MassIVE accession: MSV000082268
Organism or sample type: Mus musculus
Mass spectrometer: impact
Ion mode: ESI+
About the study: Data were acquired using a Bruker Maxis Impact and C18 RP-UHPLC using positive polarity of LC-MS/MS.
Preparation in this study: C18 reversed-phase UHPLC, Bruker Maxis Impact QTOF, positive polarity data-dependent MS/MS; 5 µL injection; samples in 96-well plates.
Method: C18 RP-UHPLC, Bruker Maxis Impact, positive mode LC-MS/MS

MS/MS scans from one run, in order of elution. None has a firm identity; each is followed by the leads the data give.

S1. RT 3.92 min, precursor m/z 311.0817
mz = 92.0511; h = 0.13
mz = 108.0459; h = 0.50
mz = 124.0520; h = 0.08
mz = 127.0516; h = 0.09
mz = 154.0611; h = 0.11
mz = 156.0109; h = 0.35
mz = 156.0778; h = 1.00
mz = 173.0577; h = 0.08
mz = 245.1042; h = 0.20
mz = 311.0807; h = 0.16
Likely Sulfadimethoxine, COc1cc(NS(=O)(=O)c2ccc(N)cc2)nc(OC)n1 (C12H14N4O4S, [M+H]+). Likely class: Benzene and substituted derivatives. Estimated probability 0.78.
Annotated peaks: 311.0807: C12H15N4O4S+ (precursor); 245.1042: C12H13N4O2+ loss of H2O2S; 156.0109: C6H6NO2S+; 154.0611: C6H8N3O2+
Structure candidates for C12H14N4O4S [M+H]+, most likely first: Sulfadimethoxine, COc1cc(NS(=O)(=O)c2ccc(N)cc2)nc(OC)n1: 78%; sulphamoprine, COc1cc(OC)nc(NS(=O)(=O)c2ccc(N)cc2)n1: 9%; Sulfadoxine, COc1ncnc(NS(=O)(=O)c2ccc(N)cc2)c1OC: 5%; something else: 8%

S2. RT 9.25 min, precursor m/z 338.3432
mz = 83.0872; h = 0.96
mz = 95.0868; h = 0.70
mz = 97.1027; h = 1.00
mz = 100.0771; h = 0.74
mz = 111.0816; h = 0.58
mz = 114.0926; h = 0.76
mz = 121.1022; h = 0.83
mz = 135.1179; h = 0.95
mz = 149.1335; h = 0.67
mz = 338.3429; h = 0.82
Composition C22H44NO+; not identified further. A better scan would help confirm this.

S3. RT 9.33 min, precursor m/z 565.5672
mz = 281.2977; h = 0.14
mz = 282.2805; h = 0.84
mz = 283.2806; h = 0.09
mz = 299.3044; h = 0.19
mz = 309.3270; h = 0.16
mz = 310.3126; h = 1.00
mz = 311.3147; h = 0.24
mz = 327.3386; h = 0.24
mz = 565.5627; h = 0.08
Composition C36H73N2O2+; not identified further. Likely class: Fatty Acyls. Estimated probability 1.00.
Annotated peaks: 565.5627: C36H73N2O2+ (precursor); 327.3386: C20H43N2O+; 309.3270: C20H41N2+; 299.3044: C18H39N2O+; 282.2805: C18H36NO+

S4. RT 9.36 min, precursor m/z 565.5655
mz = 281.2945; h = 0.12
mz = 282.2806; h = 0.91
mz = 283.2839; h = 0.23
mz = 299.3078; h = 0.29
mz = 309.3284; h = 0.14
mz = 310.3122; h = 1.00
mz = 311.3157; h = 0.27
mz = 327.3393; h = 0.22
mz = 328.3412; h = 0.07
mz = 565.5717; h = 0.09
[M+H]+ of C36H72N2O2; probably N-[2-(hexadecanoylamino)ethyl]octadecanamide, CCCCCCCCCCCCCCCCCC(=O)NCCNC(=O)CCCCCCCCCCCCCCC or a near isomer. Likely class: Fatty Acyls. Estimated probability 0.73.
Annotated peaks: 565.5717: C36H73N2O2+ (precursor); 310.3122: C20H40NO+; 282.2806: C18H36NO+; 281.2945: C18H37N2+
Structure candidates for C36H72N2O2 [M+H]+, most likely first: N-[2-(hexadecanoylamino)ethyl]octadecanamide, CCCCCCCCCCCCCCCCCC(=O)NCCNC(=O)CCCCCCCCCCCCCCC: 73%; something else: 27%

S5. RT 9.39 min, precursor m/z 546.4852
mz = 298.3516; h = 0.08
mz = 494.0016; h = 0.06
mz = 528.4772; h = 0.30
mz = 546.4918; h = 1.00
Composition C35H64NO3+; not identified further. A better scan would help confirm this. Estimated probability 0.91.
Annotated peaks: 546.4918: C35H64NO3+ (precursor); 528.4772: C35H62NO2+ loss of H2O

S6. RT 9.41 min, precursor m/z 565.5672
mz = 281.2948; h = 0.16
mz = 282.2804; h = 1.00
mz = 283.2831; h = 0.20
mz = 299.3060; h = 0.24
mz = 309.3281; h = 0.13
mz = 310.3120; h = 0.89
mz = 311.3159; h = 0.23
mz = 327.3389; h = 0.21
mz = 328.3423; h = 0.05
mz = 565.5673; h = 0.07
[M+H]+ of C36H72N2O2; probably N-[2-(hexadecanoylamino)ethyl]octadecanamide, CCCCCCCCCCCCCCCCCC(=O)NCCNC(=O)CCCCCCCCCCCCCCC or a near isomer. Likely class: Fatty Acyls. Estimated probability 0.73.
Annotated peaks: 565.5673: C36H73N2O2+ (precursor); 310.3120: C20H40NO+; 309.3281: C20H41N2+; 299.3060: C18H39N2O+; 282.2804: C18H36NO+; 281.2948: C18H37N2+
Structure candidates for C36H72N2O2 [M+H]+, most likely first: N-[2-(hexadecanoylamino)ethyl]octadecanamide, CCCCCCCCCCCCCCCCCC(=O)NCCNC(=O)CCCCCCCCCCCCCCC: 73%; something else: 27%

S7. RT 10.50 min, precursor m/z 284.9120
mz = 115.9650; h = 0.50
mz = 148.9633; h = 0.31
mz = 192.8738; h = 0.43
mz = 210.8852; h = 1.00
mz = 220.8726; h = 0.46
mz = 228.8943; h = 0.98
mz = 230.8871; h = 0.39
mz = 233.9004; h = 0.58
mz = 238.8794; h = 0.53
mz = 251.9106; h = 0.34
Likely inorganic or metal-containing ion. Estimated probability 0.80.

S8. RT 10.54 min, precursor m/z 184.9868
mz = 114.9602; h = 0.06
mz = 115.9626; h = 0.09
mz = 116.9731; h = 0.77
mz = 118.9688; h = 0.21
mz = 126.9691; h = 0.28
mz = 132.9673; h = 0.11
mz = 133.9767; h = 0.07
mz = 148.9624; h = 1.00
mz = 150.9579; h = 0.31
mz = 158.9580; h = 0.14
Likely inorganic or metal-containing ion. Estimated probability 0.80.

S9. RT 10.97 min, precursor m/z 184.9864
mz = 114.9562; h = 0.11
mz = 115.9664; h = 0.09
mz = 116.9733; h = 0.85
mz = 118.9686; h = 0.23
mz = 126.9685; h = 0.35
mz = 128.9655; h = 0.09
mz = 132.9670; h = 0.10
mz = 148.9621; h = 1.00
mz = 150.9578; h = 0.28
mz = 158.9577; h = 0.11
Likely inorganic or metal-containing ion. Estimated probability 0.80.

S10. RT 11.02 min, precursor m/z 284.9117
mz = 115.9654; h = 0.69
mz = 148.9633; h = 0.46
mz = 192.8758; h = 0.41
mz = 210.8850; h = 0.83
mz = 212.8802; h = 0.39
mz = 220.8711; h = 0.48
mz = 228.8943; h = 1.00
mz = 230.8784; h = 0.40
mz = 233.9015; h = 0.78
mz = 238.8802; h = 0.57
Likely inorganic or metal-containing ion. Estimated probability 0.80.

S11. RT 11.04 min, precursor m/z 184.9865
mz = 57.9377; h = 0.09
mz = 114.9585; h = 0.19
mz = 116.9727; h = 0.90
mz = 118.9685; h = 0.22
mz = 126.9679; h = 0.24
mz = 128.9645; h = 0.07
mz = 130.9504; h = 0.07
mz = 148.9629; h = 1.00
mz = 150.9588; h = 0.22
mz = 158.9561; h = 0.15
Likely inorganic or metal-containing ion. Estimated probability 0.80.

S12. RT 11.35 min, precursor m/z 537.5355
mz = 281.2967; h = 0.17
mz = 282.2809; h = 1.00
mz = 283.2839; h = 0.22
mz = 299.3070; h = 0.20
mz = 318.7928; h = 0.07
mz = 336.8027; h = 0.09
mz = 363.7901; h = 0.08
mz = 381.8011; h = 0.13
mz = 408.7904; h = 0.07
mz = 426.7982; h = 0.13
Composition C34H69N2O2+; not identified further. A better scan would help confirm this.

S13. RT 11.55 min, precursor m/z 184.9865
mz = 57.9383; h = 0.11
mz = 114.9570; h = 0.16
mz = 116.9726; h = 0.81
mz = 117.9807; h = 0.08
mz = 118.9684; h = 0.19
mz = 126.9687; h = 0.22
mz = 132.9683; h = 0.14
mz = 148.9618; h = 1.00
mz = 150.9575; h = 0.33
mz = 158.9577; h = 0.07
Likely inorganic or metal-containing ion. Estimated probability 0.80.

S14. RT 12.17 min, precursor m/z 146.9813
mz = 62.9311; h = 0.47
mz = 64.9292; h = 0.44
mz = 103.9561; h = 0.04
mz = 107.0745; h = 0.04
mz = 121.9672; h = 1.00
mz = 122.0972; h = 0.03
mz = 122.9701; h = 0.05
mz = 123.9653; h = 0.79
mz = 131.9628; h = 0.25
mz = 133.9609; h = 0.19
Likely inorganic or metal-containing ion. Estimated probability 0.80.

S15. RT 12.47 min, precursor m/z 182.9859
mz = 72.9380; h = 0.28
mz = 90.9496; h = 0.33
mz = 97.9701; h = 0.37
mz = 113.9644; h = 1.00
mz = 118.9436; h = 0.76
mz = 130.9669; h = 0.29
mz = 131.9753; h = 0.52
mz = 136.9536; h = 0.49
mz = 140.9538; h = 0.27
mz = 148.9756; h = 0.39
Likely inorganic or metal-containing ion. Estimated probability 0.80.
